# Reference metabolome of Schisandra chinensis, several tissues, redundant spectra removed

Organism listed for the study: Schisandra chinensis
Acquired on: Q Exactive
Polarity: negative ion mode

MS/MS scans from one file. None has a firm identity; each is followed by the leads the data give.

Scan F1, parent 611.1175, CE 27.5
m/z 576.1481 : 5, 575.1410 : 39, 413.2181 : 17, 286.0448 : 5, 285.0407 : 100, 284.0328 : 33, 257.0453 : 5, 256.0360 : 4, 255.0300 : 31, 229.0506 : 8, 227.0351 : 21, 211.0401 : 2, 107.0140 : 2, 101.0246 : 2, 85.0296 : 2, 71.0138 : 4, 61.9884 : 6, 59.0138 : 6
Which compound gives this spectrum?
C27H28ClO14-; most likely C27H28O14 as [M+Cl]-. No structure assigned. Likely class: Flavonoids.
Peak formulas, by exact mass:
  59.0138 C2H3O2-
  227.0351 C13H7O4-
  229.0506 C13H9O4-
  257.0453 C14H9O5-
  284.0328 C15H8O6-•
  285.0407 C15H9O6-
  575.1410 C27H27O14- (HCl lost)

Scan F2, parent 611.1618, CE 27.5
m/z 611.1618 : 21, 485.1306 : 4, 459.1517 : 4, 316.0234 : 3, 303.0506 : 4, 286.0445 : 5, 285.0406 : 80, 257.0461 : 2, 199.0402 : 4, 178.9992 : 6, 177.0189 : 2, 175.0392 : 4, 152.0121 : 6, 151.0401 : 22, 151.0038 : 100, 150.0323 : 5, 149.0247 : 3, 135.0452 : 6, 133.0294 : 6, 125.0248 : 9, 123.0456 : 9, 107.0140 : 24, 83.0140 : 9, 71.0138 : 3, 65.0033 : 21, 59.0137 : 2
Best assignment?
Tentatively CC1OC(OC2C(=O)c3c(O)cc(O)cc3OC2c2ccc(O)c(O)c2)C(O)C(OC2OC(CO)C(O)C(O)C2O)C1O or a related isomer (C27H32O16, [M-H]-).
Peak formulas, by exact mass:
  65.0033 C4HO-
  83.0140 C4H3O2-
  123.0456 C7H7O2-
  125.0248 C6H5O3-
  133.0294 C8H5O2-
  135.0452 C8H7O2-
  151.0401 C8H7O3-
  285.0406 C15H9O6-
  611.1618 precursor

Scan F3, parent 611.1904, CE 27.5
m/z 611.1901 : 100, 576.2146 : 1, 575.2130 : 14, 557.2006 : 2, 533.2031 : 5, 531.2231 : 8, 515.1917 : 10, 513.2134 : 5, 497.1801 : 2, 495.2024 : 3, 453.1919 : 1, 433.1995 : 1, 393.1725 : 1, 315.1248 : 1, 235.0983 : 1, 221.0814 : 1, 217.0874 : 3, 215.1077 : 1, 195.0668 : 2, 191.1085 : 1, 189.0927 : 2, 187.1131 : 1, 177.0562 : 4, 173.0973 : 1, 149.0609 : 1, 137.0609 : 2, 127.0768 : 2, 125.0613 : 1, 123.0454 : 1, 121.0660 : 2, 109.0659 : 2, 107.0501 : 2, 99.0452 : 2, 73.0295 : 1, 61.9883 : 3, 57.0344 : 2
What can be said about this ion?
Tentative composition C29H36ClO12-.
Peak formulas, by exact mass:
  57.0344 C3H5O-
  73.0295 C3H5O2-
  99.0452 C5H7O2-
  107.0501 C7H7O-
  109.0659 C7H9O-
  121.0660 C8H9O-
  123.0454 C7H7O2-
  125.0613 C7H9O2-
  127.0768 C7H11O2-
  137.0609 C8H9O2-
  149.0609 C9H9O2-
  173.0973 C12H13O-
  177.0562 C10H9O3-
  187.1131 C13H15O-
  189.0927 C12H13O2-
  191.1085 C12H15O2-
  195.0668 C10H11O4-
  215.1077 C14H15O2-
  217.0874 C13H13O3-
  221.0814 C12H13O4-
  235.0983 C13H15O4-
  315.1248 C18H19O5-
  393.1725 C24H25O5-
  495.2024 C28H31O8-
  513.2134 C28H33O9- (CH3ClO3 lost)
  515.1917 C27H31O10- (C2H5ClO2 lost)
  531.2231 C28H35O10- (CHClO2 lost)
  533.2031 C27H33O11- (C2H3ClO lost)
  575.2130 C29H35O12- (HCl lost)
  611.1901 precursor

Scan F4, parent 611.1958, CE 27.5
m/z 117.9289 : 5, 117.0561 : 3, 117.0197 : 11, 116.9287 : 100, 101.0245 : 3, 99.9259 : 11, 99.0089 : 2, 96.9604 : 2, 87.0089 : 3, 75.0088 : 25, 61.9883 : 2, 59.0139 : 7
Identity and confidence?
Small ions: 117.0197 C4H5O4-, 75.0088 C2H3O3-, 59.0139 C2H3O2-. Formula: undetermined. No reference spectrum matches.

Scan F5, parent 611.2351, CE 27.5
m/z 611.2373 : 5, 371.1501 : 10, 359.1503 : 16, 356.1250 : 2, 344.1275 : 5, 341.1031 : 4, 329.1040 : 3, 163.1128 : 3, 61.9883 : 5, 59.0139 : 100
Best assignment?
Tentatively COc1cc(C2Oc3c(OC)cc(CCCOC4OC(CO)C(O)C(O)C4O)cc3C2CO)cc(OC)c1O or a related isomer (C27H36O12, [M+CH3COO]-).
Peak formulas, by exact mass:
  59.0139 C2H3O2-
  341.1031 C19H17O6-
  359.1503 C20H23O6-
  371.1501 C21H23O6-
  611.2373 precursor

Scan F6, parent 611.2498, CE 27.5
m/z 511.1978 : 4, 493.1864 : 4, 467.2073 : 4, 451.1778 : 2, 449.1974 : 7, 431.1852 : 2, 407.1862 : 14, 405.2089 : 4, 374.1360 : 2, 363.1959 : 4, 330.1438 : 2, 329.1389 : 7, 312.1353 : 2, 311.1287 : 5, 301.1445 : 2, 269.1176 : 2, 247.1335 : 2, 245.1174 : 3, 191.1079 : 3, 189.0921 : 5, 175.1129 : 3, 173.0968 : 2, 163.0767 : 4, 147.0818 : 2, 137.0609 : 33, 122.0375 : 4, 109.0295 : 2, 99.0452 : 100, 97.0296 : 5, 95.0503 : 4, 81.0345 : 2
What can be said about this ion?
Tentative composition C33H39O11-.
Peak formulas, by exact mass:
  95.0503 C6H7O-
  97.0296 C5H5O2-
  99.0452 C5H7O2-
  137.0609 C8H9O2-
  163.0767 C10H11O2-
  189.0921 C12H13O2-
  311.1287 C19H19O4-
  407.1862 C25H27O5-
  449.1974 C27H29O6-

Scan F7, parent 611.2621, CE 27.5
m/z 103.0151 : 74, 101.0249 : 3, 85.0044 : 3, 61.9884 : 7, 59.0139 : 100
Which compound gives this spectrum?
Small ions: 59.0139 C2H3O2-. Formula candidates: C32H39N2O10- 0.14. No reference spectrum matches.

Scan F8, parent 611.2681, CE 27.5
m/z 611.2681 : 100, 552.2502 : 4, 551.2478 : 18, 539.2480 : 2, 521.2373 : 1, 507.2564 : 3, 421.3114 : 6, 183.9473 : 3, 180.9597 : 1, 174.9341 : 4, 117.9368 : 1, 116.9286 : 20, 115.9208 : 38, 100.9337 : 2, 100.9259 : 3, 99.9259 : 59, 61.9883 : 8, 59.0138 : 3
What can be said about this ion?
Mass differences fit C2H4O2 to 551.2478. Small ions: 59.0138 C2H3O2-. Formula: undetermined. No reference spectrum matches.
